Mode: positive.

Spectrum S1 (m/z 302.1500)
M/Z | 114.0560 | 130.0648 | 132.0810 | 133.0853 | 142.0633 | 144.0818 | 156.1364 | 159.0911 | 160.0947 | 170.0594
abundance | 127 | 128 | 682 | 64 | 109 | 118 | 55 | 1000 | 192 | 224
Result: [M+H]+ of C16H19N3O3; probably trp-pro, NC(Cc1c[nH]c2ccccc12)C(=O)N1CCCC1C(=O)O or a near isomer. Likely class: Carboxylic acids and derivatives. RT 2.7 min.
Peak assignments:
  130.0648 C9H8N+
  132.0810 C9H10N+
  159.0911 C10H11N2+
  170.0594 C11H8NO+
Ranked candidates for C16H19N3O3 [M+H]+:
  trp-pro, NC(Cc1c[nH]c2ccccc12)C(=O)N1CCCC1C(=O)O, p=83%
  something else, p=17%

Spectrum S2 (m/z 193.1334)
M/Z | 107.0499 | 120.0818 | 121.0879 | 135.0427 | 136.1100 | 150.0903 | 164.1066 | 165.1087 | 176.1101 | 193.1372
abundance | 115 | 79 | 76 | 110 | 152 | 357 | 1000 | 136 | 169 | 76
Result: Best ion formula, uncertain: C11H17N2O+. This ion alone may not settle the call. RT 2.8 min.
Peak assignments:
  107.0499 C7H7O+
  150.0903 C9H12NO+
  164.1066 C10H14NO+

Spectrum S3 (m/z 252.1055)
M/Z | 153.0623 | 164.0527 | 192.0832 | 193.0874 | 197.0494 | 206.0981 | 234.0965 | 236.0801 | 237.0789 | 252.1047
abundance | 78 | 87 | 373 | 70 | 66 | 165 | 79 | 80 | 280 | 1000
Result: Unknown. RT 2.9 min.

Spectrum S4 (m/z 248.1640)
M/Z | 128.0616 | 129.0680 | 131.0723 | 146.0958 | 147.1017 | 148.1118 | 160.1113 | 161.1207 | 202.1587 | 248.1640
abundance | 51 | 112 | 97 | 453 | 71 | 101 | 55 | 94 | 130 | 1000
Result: Ion C15H22NO2+, likely [M+H]+ of C15H21NO2; structure open. RT 2.9 min.
Peak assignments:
  128.0616 C10H8+•
  131.0723 C9H9N+•
  146.0958 C10H12N+
  148.1118 C10H14N+
  160.1113 C11H14N+
  161.1207 C11H15N+•
  202.1587 C14H20N+
  248.1640 C15H22NO2+ (precursor)

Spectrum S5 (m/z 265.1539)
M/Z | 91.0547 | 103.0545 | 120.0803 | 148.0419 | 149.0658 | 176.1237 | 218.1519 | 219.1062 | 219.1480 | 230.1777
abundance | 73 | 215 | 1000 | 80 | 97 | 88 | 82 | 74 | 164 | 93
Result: Ion C14H21N2O3+, likely [M+H]+ of C14H20N2O3; structure open. Likely class: Carboxylic acids and derivatives. RT 3.1 min.
Peak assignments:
  91.0547 C7H7+
  103.0545 C8H7+
  120.0803 C8H10N+

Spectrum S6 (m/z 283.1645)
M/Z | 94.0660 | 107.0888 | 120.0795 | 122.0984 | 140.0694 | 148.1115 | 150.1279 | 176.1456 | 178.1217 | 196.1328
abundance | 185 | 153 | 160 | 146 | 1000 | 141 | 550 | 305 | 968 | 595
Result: Best ion formula, uncertain: C14H23N2O4+. This ion alone may not settle the call. RT 3.1 min.
Peak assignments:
  94.0660 C6H8N+
  148.1115 C10H14N+
  150.1279 C10H16N+
  178.1217 C11H16NO+
  196.1328 C11H18NO2+

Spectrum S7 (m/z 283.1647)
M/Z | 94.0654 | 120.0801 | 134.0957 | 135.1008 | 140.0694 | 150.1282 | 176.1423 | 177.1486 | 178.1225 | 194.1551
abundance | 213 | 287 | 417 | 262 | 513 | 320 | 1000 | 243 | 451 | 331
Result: Best ion formula, uncertain: C14H23N2O4+. This spectrum alone may not be enough to confirm it. RT 3.3 min.
Peak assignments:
  94.0654 C6H8N+
  120.0801 C8H10N+
  134.0957 C9H12N+
  135.1008 C6H15O3+
  150.1282 C10H16N+
  176.1423 C12H18N+
  178.1225 C11H16NO+

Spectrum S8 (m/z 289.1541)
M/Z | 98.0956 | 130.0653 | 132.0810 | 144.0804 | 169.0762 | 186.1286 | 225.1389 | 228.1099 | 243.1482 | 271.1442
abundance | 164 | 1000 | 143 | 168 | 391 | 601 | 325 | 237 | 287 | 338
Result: Ion C16H21N2O3+, likely [M+H]+ of C16H20N2O3; structure open. RT 3.4 min.
Peak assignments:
  98.0956 C6H12N+
  130.0653 C9H8N+
  132.0810 C9H10N+
  144.0804 C10H10N+
  169.0762 C11H9N2+
  225.1389 C15H17N2+
  243.1482 C15H19N2O+
  271.1442 C16H19N2O2+

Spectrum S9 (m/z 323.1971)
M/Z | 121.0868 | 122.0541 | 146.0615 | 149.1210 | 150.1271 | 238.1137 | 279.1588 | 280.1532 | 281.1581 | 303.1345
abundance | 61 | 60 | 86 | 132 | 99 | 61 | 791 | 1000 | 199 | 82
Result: Candidate ion formulas, none certain: C17H27N2O4+ (44% of fragment height). Small ions: 150.1271 C10H16N+. RT 3.4 min.

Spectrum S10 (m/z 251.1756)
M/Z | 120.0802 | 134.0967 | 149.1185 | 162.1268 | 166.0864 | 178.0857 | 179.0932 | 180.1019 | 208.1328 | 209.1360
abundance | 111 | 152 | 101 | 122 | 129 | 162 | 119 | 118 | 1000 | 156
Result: Candidate ion formulas, none certain: C14H23N2O2+ (44% of fragment height). Small ions: 166.0864 C9H12NO2+, 134.0967 C9H12N+, 120.0802 C8H10N+. RT 3.4 min.

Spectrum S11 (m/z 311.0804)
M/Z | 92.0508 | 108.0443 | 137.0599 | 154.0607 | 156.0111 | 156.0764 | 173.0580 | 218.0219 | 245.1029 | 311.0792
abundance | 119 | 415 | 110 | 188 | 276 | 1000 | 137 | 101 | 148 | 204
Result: [M+H]+ of C12H14N4O4S, probably Sulfadimethoxine, COc1cc(NS(=O)(=O)c2ccc(N)cc2)nc(OC)n1. Likely class: Benzene and substituted derivatives. RT 3.8 min.
Peak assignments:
  108.0443 C6H6NO+
  137.0599 C8H9O2+
  154.0607 C6H8N3O2+
  156.0111 C6H6NO2S+
  156.0764 C6H10N3O2+
  173.0580 C9H7N3O+•
  218.0219 C6H8N3O4S+
  245.1029 C12H13N4O2+
  311.0792 C12H15N4O4S+ (precursor)
Ranked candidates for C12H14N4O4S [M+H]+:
  Sulfadimethoxine, COc1cc(NS(=O)(=O)c2ccc(N)cc2)nc(OC)n1, p=77%
  sulphamoprine, COc1cc(OC)nc(NS(=O)(=O)c2ccc(N)cc2)n1, p=9%
  Sulfadoxine, COc1ncnc(NS(=O)(=O)c2ccc(N)cc2)c1OC, p=5%
  something else, p=9%

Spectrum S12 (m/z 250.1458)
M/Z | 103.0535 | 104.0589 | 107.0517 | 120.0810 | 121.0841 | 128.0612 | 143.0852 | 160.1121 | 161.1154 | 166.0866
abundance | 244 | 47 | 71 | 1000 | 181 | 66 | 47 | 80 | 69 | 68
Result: Small ions: 166.0866 C9H12NO2+, 120.0810 C8H10N+. Possible markers: 120.0810 (phenylalanine immonium). RT 4.2 min.

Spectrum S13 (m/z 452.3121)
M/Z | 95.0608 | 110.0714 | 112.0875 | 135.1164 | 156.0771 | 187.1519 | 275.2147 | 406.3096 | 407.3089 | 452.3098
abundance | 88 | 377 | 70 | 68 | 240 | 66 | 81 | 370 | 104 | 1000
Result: The ion is C24H42N3O5+. This scan alone may not settle the call. RT 4.3 min.

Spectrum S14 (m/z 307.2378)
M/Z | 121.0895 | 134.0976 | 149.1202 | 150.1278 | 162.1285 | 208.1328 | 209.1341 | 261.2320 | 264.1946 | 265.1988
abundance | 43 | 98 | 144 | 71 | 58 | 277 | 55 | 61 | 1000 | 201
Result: Best ion formula, uncertain: C18H31N2O2+. This scan alone may not settle the call. RT 4.4 min.

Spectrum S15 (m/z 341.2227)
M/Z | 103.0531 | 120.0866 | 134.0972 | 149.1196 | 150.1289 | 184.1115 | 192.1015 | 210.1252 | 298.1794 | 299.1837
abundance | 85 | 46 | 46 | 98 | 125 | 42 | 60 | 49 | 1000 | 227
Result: Candidate ion formulas, none certain: C21H29N2O2+ (41% of fragment height). RT 4.4 min.

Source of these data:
Source: Mus musculus
MS platform: impact
Extract: methanol-water (1:1)
Health: healthy
Method: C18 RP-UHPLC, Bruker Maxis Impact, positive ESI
Material: caecum tissue
Title: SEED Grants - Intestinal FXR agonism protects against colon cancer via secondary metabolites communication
Keywords: SEED Grants, Mouse, GNPS, Metabolomics
MassIVE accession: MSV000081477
